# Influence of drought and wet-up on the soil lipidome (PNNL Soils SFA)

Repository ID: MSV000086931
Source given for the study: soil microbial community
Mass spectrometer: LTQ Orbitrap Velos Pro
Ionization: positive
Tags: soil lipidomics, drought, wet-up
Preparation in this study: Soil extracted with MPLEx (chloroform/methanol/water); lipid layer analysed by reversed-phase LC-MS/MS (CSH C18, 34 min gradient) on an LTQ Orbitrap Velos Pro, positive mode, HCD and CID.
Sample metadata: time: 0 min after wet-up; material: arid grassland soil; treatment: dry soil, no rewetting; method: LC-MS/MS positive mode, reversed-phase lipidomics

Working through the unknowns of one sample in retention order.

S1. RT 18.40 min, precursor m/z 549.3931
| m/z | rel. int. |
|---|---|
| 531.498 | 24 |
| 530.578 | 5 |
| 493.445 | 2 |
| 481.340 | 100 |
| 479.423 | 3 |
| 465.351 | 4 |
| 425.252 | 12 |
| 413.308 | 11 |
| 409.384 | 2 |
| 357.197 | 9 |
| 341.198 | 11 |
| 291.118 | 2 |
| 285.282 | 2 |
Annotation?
Ion formula probably C36H53O4+. A better scan would help confirm this. Some main peaks are unassigned, so the spectrum may be mixed.

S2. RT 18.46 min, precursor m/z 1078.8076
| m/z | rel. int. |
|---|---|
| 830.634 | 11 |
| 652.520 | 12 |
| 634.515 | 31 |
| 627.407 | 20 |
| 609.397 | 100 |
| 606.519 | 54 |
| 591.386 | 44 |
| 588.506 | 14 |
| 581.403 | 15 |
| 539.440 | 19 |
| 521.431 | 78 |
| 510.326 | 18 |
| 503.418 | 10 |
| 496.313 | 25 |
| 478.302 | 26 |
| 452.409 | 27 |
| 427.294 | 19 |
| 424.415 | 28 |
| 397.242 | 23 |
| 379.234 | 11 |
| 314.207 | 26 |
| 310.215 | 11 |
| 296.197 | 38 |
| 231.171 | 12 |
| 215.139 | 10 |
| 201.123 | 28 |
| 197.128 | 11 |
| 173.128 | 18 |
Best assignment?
Fragments with one fitting formula: 173.128 C8H17N2O2+.

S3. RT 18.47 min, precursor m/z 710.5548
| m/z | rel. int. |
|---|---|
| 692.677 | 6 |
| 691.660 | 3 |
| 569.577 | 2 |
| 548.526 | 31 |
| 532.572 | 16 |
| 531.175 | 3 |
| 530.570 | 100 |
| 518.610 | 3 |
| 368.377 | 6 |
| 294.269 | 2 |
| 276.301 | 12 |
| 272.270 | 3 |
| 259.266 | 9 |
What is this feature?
Ion formula probably C41H76NO8+. A better scan would help confirm this.

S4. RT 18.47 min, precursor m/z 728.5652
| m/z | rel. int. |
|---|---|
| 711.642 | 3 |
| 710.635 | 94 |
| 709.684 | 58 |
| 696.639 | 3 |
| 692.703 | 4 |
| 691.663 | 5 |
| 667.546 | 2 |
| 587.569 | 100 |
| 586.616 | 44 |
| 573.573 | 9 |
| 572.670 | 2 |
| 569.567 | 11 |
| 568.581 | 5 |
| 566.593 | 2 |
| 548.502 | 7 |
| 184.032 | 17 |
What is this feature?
Ion formula probably C41H78NO9+. A better scan would help confirm this. Some main peaks are unassigned, so the spectrum may be mixed.

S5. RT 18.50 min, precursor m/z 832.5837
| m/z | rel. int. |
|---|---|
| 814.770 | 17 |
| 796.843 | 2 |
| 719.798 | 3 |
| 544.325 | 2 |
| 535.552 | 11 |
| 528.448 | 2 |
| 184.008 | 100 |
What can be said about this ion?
Ion formula probably C48H83NO8P+. A better scan would help confirm this.

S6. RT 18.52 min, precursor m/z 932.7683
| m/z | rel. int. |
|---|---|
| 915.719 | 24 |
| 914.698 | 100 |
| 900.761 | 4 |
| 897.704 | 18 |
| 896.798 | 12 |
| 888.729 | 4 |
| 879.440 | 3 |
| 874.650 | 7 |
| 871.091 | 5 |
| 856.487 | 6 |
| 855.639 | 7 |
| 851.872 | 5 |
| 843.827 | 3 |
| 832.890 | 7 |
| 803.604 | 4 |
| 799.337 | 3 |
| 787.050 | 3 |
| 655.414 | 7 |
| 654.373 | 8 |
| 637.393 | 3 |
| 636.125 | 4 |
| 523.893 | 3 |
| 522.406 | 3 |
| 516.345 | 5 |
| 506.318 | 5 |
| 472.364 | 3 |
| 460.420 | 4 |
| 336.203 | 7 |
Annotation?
Ion formula probably C60H102NO6+. Some main peaks are unassigned, so the spectrum may be mixed.

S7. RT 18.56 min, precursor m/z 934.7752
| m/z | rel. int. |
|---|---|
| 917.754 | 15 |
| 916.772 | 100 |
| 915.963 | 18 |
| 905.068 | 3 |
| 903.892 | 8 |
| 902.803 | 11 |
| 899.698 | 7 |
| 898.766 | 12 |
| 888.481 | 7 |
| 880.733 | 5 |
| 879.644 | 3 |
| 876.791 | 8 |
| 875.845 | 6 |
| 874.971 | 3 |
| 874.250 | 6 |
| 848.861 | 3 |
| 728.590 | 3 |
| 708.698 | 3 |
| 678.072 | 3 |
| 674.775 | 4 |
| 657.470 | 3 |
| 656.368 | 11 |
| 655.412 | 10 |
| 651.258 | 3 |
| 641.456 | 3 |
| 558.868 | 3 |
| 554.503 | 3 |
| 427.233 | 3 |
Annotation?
Ion formula probably C60H102NO6+. The selected precursor is its M+2 isotope peak.

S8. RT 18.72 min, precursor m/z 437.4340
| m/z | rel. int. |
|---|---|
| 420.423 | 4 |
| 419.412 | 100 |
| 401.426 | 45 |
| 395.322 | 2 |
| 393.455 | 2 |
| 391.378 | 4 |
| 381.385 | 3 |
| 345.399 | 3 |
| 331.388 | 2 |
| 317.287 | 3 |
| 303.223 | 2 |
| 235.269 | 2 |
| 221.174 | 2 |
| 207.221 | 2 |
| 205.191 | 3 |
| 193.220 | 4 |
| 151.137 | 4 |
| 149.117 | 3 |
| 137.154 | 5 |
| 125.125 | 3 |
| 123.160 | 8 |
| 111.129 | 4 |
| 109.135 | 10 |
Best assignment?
Composition C29H57O2+; not identified further. A better scan would help confirm this.

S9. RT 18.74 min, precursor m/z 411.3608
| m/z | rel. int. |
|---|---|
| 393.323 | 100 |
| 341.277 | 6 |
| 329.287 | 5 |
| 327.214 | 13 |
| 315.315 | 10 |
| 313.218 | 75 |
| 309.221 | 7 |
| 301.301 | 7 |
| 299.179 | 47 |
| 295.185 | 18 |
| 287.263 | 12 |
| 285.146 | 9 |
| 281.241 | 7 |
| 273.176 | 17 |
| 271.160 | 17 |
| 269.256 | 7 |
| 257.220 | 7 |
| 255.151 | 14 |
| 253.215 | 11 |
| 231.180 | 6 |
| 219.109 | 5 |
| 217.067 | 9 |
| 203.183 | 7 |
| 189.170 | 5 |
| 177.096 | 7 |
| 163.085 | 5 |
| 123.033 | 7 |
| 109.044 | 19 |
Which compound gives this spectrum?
Composition C29H47O+; not identified further. A better scan would help confirm this. Some main peaks are unassigned, so the spectrum may be mixed.

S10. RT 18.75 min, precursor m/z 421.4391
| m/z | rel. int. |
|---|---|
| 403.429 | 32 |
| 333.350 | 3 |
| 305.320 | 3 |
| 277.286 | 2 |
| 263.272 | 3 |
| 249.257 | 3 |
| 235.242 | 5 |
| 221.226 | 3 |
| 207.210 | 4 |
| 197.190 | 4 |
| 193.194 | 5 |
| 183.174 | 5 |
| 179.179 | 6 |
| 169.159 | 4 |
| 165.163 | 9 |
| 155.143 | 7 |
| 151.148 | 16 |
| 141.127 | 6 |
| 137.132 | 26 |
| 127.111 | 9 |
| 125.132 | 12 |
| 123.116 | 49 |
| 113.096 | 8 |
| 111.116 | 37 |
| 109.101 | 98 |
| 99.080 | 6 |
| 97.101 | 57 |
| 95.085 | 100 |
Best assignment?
Losses from the precursor: H2O to 403.429. Ion C29H57O+, likely [M+H]+ of C29H56O; structure open. Estimated probability 0.80.
Structure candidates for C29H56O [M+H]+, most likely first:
  nonacos-10-en-2-one, CCCCCCCCCCCCCCCCCCC=CCCCCCCCC(C)=O: 0.18
  none of these: 0.82

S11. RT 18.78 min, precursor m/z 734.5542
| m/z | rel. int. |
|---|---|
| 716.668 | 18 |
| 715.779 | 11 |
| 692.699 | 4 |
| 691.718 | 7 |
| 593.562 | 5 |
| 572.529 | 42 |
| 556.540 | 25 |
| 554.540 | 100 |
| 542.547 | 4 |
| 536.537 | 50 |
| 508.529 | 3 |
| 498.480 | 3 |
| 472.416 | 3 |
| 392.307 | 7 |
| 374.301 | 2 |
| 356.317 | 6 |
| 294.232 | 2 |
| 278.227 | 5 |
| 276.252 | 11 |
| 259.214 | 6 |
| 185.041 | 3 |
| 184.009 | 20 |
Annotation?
A weak lead: HexCer 37:5;O2, C43H75NO8, [M+H]+. A better scan would help confirm this. Estimated probability 0.61.

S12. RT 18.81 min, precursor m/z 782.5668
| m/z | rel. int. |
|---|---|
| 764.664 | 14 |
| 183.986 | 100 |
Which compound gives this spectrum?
Ion formula probably C44H81NO8P+.

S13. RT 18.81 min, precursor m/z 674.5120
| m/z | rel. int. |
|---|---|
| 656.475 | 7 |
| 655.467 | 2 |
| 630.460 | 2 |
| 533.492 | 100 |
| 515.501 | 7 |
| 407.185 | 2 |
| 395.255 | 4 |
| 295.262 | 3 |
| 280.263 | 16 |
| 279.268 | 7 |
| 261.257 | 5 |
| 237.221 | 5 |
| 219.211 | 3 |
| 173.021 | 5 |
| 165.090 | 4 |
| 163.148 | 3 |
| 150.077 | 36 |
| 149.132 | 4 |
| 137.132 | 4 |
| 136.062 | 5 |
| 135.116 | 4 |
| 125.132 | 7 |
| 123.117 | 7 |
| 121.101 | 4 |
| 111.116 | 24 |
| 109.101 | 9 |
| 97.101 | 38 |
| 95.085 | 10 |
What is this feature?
Ion C37H73NO7P+, likely [M+H]+ of C37H72NO7P; structure open. Class: Glycerophospholipids. Estimated probability 0.80.

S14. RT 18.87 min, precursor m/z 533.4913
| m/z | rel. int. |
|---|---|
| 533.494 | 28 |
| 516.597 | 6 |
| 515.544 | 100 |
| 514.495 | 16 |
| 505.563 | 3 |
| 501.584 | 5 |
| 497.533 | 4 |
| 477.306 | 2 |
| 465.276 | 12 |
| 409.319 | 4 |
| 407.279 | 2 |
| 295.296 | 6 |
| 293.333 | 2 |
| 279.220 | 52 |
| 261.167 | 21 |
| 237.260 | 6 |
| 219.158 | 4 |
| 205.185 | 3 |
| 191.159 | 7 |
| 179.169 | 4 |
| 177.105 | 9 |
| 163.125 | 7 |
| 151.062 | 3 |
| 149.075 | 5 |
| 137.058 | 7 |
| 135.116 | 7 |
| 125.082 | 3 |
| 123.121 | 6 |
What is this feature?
Ion formula probably C35H65O3+. A better scan would help confirm this. Some main peaks are unassigned, so the spectrum may be mixed.

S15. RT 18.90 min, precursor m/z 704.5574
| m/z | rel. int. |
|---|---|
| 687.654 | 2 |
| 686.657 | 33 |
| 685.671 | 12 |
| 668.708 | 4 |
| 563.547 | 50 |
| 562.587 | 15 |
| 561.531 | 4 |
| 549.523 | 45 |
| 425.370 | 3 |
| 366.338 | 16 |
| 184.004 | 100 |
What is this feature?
Ion formula probably C39H79NO7P+. A better scan would help confirm this.
